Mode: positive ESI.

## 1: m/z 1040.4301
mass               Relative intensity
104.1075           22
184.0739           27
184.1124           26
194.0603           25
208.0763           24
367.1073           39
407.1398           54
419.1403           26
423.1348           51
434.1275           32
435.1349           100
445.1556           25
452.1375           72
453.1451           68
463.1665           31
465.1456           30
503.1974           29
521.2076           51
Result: Small ions: 104.1075 C5H14NO+. Commonly read as 104.1075 (choline), though other structures fit. Retention time: 2612 s.

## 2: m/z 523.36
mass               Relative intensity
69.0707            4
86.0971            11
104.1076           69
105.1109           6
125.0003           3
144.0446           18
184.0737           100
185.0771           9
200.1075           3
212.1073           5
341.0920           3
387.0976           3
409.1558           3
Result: Small ions: 104.1076 C5H14NO+. Commonly read as 104.1076 (choline), though other structures fit. Retention time: 2612 s.

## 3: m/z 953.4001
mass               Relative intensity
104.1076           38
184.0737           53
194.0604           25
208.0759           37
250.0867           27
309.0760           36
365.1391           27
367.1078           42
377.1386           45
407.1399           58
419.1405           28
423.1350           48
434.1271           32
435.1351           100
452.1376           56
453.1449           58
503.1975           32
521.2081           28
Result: Small ions: 104.1076 C5H14NO+. Commonly read as 104.1076 (choline), though other structures fit. Retention time: 2612 s.

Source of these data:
Source: Aspergillus terreus
MS platform: Q Exactive
Study: FAC-MS A terreus
